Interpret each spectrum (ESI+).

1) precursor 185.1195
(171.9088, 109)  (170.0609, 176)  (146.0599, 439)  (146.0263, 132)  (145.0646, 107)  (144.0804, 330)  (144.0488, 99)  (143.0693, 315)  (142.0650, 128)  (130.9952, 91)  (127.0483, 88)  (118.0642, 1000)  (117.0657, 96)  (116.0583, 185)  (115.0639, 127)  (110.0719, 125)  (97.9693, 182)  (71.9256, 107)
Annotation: By mass alone: 144.0804 C10H10N+, 142.0650 C10H8N+, 118.0642 C8H8N+. RT 1.5 min.

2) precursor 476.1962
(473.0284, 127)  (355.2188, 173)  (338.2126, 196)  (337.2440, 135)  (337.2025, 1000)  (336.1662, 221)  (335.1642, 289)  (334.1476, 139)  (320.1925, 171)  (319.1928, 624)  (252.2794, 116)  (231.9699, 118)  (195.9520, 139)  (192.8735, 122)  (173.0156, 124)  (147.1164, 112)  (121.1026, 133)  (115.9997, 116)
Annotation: By mass alone: 147.1164 C11H15+. RT 5.8 min.

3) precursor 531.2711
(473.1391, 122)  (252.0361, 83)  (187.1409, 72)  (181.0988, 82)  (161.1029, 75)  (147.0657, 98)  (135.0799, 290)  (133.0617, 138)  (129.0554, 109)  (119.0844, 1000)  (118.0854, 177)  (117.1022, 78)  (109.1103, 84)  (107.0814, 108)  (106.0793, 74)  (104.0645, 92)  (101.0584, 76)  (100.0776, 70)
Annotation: By mass alone: 118.0854 C5H12NO2+, 117.1022 C5H13N2O+. RT 6.1 min.

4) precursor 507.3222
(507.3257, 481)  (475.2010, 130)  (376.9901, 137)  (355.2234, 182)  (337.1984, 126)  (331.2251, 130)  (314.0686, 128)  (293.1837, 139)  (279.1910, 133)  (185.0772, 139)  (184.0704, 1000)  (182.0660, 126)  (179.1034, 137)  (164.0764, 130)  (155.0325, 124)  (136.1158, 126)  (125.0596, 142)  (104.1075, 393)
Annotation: By mass alone: 104.1075 C5H14NO+. Commonly read as 104.1075 (choline), though other structures fit. RT 6.6 min.

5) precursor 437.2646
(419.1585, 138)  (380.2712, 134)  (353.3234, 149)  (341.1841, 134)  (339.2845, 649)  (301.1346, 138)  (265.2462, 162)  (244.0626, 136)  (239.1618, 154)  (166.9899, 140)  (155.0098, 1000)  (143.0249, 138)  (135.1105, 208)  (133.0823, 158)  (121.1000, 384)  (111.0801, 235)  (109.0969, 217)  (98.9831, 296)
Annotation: C21H42O7P+; most likely C21H41O7P as [M+H]+. No structure assigned. Much of the strong signal is not assigned to this ion. RT 7.2 min.

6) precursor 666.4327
(666.4360, 132)[C33H65NO10P+ (precursor)]  (663.4656, 193)  (622.0511, 129)  (546.3547, 149)[C28H53NO7P+ (loss of C5H12O3)]  (483.3678, 129)[C28H51O6+ (loss of C5H14NO4P)]  (477.2249, 138)  (352.1851, 183)[C15H31NO6P+]  (348.2045, 180)  (341.2801, 138)  (337.2814, 146)  (335.2347, 164)  (322.2501, 129)  (270.3234, 202)  (184.0723, 1000)  (167.0724, 125)[C12H9N+•]  (138.0621, 146)  (126.0558, 130)  (119.0854, 130)[C9H11+]
Annotation: Tentative composition C33H65NO10P+. A better scan would help confirm this. (p = 0.69). RT 7.4 min.

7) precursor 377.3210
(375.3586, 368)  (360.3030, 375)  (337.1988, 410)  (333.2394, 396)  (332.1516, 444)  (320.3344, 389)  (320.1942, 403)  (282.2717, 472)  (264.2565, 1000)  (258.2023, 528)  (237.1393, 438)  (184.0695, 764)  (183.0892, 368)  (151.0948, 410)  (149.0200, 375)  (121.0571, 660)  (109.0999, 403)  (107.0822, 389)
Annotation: No confident match or formula. RT 7.7 min.

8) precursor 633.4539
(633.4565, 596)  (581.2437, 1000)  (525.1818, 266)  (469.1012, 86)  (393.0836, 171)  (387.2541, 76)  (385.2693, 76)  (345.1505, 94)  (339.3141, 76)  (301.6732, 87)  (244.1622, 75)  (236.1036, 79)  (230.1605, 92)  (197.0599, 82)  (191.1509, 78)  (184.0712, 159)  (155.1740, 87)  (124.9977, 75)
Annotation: Unknown. RT 7.9 min.

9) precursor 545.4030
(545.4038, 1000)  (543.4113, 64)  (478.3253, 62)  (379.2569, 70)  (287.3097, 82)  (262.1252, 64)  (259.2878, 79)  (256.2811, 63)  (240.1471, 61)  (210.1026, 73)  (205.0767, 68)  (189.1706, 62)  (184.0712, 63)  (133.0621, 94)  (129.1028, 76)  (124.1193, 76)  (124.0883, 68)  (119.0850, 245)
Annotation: By mass alone: 129.1028 C6H13N2O+, 119.0850 C9H11+. RT 7.9 min.

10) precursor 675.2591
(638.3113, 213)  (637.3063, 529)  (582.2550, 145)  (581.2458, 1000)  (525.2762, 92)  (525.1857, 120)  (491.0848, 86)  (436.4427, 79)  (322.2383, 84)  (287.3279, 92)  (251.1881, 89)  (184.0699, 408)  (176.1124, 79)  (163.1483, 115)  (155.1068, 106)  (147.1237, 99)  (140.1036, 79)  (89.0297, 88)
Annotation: By mass alone: 163.1483 C12H19+, 155.1068 C9H15O2+, 147.1237 C5H15N4O+. RT 8.4 min.

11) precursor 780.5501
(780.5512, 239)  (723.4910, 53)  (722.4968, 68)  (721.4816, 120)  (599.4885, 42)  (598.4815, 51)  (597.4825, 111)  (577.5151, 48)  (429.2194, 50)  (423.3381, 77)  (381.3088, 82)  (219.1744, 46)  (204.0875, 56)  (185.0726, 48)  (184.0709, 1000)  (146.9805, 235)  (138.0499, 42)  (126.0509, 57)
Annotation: Composition C44H79NO8P+; not identified further. RT 8.4 min.

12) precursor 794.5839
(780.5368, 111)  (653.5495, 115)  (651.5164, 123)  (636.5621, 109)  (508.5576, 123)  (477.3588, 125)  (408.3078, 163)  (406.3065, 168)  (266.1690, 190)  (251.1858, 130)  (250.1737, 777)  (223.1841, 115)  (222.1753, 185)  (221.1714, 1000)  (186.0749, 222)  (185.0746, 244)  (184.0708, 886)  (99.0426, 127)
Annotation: Tentative composition C42H85NO10P+. RT 8.6 min.

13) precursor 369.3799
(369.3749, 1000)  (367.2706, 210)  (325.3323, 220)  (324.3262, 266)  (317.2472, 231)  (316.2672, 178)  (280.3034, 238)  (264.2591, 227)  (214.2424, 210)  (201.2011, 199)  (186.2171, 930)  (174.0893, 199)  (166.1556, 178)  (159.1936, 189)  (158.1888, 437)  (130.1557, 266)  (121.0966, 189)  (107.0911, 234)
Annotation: By mass alone: 158.1888 C10H24N+. RT 9.5 min.

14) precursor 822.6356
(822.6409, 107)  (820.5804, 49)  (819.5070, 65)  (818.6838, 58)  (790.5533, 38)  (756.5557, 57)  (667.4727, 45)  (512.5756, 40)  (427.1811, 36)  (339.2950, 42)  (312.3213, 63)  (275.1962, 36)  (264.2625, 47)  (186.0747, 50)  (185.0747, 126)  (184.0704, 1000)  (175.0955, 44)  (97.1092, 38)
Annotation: Tentative composition C48H89NO7P+. RT 9.6 min.

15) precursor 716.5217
(666.4786, 68)[C38H69NO6P+ (loss of CH6O2)]  (579.5449, 79)  (578.5166, 219)  (577.5190, 773)[C37H69O4+ (loss of C2H6NO4P)]  (576.5032, 518)  (575.4998, 958)[C37H67O4+ (loss of C2H8NO4P)]  (313.2612, 85)  (308.2905, 96)  (306.2798, 117)[C20H36NO+]  (282.2788, 92)[C18H36NO+]  (263.2343, 84)[C18H31O+]  (239.2339, 83)  (227.1117, 68)  (209.1555, 66)  (185.0760, 107)  (184.0707, 1000)  (123.1126, 70)  (122.1028, 70)
Annotation: Composition C39H75NO8P+; not identified further. Likely class: Glycerophospholipids. (p = 0.92). RT 9.6 min.

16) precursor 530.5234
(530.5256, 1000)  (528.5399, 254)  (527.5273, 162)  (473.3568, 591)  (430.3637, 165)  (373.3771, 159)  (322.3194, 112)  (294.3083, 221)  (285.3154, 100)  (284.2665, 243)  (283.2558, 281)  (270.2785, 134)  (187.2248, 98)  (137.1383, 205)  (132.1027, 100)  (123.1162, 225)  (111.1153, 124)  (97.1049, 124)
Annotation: Tentative composition C36H68NO+. A better scan would help confirm this. Much of the strong signal is not assigned to this ion. RT 9.9 min.

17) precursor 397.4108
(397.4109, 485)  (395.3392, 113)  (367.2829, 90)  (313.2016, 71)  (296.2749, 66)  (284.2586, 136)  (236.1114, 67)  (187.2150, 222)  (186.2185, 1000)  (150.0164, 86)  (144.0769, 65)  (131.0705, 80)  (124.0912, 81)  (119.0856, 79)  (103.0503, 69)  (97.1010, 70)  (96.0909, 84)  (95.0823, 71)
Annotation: Tentative composition C25H53N2O+. A better scan would help confirm this. Much of the strong signal is not assigned to this ion. RT 9.9 min.

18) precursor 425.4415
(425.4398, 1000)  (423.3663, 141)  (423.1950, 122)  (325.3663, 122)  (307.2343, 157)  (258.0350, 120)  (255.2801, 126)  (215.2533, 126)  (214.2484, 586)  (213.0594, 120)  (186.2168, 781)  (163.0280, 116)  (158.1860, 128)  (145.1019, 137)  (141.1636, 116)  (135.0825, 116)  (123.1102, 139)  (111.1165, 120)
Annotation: By mass alone: 141.1636 C10H21+, 111.1165 C8H15+. RT 10.6 min.

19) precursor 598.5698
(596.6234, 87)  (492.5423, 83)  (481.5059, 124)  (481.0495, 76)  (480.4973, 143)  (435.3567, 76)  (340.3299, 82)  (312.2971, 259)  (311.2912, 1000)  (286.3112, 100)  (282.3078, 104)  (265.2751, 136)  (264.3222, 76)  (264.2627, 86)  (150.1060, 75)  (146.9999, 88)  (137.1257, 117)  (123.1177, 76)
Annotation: Ranked ion formulas (unconfirmed): C37H76NO4+ 0.09. RT 10.6 min.

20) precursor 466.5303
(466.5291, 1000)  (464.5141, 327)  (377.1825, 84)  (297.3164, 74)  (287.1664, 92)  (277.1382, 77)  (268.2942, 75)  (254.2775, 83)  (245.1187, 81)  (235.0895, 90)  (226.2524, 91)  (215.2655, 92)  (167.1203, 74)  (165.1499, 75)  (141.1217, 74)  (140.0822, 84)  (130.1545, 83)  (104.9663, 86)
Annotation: Tentative composition C32H68N+. A better scan would help confirm this. RT 10.6 min.

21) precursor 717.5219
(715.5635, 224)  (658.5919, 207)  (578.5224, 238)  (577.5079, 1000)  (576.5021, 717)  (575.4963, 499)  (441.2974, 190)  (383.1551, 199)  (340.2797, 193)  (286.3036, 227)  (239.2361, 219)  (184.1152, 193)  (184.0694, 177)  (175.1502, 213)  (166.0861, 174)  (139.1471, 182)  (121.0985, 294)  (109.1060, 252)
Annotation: Precursor loses C2H8NO4P to 576.5021. By mass alone: 139.1471 C10H19+. RT 10.7 min.

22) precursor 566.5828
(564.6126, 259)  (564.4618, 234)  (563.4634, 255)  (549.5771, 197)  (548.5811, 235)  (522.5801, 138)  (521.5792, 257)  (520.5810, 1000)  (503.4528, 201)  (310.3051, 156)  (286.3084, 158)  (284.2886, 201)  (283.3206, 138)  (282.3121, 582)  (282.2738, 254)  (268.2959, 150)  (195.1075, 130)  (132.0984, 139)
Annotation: Composition C37H76NO2+; not identified further. Much of the strong signal is not assigned to this ion. RT 10.8 min.

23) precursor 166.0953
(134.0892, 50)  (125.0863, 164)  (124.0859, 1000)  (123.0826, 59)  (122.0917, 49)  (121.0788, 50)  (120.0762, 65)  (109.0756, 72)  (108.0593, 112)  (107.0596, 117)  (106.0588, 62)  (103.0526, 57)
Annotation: Precursor loses C2H2O to 124.0859. By mass alone: 124.0859 C6H10N3+, 109.0756 C6H9N2+, 107.0596 C6H7N2+. RT 11.3 min.

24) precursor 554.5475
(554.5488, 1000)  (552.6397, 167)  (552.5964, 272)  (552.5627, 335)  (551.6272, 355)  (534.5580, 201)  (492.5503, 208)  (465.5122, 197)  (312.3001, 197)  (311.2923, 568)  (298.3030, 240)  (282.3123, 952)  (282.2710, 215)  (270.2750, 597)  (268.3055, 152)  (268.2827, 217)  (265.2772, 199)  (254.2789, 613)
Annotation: Tentative composition C35H72NO3+. Much of the strong signal is not assigned to this ion. RT 11.3 min.

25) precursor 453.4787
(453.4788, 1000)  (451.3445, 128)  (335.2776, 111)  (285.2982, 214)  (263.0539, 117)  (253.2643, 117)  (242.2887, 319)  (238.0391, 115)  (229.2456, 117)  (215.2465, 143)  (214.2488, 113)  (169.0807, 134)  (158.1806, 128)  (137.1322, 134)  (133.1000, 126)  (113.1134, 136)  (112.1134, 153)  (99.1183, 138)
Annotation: By mass alone: 137.1322 C10H17+. RT 11.4 min.

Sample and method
Source given for the study: Homo sapiens
Instrument: maXis
Dose: pH 7
Study: WinCF pH Experiment Dec 2015
